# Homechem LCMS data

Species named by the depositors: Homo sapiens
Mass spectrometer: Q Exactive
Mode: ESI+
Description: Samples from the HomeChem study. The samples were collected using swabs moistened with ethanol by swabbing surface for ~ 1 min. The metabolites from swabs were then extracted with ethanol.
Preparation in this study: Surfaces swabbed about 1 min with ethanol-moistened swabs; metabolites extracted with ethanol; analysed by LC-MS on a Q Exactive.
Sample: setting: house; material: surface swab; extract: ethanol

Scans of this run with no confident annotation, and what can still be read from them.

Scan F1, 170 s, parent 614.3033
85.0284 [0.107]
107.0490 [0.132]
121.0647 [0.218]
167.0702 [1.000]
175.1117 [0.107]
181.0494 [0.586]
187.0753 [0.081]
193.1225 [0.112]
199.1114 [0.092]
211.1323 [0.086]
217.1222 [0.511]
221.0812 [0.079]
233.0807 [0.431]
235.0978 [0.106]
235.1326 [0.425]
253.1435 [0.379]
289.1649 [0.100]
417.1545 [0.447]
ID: Fragments: 253.1435 C14H21O4+, 235.1326 C14H19O3+, 233.0807 C13H13O4+, 217.1222 C14H17O2+, 181.0494 C9H9O4+, 167.0702 C9H11O3+. [M+NH4]+ of C26H44O15; a weak lead is CC(CC=CCC(C)C(CC(=O)O)OC1OC(COC2OC(C)C(O)C(O)C2O)C(O)C(O)C1O)C(O)CC(=O)O or something close to it. (p = 0.51).
Possible structures for C26H44O15 [M+NH4]+ (probability): CC(CC=CCC(C)C(CC(=O)O)OC1OC(COC2OC(C)C(O)C(O)C2O)C(O)C(O)C1O)C(O)CC(=O)O: 0.12 | not listed: 0.88

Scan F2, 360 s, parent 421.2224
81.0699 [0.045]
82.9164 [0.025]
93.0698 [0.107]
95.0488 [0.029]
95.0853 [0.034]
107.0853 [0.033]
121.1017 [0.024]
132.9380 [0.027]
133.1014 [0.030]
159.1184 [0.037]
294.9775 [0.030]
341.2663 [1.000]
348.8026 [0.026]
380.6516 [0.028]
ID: Neutral losses: SO3 to 341.2663. Fragment formulas: 341.2663 C18H38NaO4+, 93.0698 C7H9+, 81.0699 C6H9+. Ion C18H38NaO7S+, likely [M+Na]+ of C18H38O7S; structure open. Class: Organic sulfuric acids and derivatives. (p = 0.72).
Possible structures for C18H38O7S [M+Na]+ (probability): 2-[2-(2-dodecoxyethoxy)ethoxy]ethyl hydrogen sulfate, CCCCCCCCCCCCOCCOCCOCCOS(=O)(=O)O: 0.49 | not listed: 0.51

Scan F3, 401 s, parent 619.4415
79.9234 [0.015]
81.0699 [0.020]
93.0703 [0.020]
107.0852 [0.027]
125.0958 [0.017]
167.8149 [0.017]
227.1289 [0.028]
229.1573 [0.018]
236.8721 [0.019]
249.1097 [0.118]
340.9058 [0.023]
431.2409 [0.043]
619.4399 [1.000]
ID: Best ion formula, uncertain: C31H64NaO10+. Another ion of the same compound would help confirm this. (p = 0.55)

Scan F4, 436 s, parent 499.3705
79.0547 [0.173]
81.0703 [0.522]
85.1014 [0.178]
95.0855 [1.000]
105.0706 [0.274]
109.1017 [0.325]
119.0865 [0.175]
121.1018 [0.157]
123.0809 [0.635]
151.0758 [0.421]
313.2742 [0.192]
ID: Small ions: 151.0758 C9H11O2+, 123.0809 C8H11O+, 109.1017 C8H13+, 95.0855 C7H11+, 81.0703 C6H9+.

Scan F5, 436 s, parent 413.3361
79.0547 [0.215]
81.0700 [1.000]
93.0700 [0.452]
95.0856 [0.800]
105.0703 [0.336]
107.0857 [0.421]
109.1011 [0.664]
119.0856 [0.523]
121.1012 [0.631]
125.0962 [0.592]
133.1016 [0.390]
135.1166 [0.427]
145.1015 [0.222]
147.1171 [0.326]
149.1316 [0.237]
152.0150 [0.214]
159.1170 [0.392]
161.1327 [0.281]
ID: Small ions: 125.0962 C8H13O+, 121.1012 C9H13+, 109.1011 C8H13+, 95.0856 C7H11+, 81.0700 C6H9+. Tentative formulas, best first: C23H45N2O4+ (score 0.34, explains 93%).

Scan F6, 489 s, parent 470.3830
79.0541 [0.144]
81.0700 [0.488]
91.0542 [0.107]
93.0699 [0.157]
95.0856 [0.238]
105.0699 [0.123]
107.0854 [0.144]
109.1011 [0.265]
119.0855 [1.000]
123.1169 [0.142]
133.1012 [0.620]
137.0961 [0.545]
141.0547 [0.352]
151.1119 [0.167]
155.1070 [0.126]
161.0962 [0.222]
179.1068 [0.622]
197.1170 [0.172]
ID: Fragment formulas: 179.1068 C11H15O2+, 119.0855 C9H11+. Ion C27H52NO5+, likely [M+NH4]+ of C27H48O5; structure open. (p = 0.77)

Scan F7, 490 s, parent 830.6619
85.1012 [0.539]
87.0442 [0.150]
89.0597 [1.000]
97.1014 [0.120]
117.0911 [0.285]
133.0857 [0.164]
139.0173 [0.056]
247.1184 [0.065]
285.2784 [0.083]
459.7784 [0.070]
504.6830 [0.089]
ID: Small ions: 133.0857 C6H13O3+, 117.0911 C6H13O2+, 89.0597 C4H9O2+, 87.0442 C4H7O2+, 85.1012 C6H13+. Possible markers: 133.0857 (polyethylene glycol unit), 89.0597 (polyethylene glycol unit).
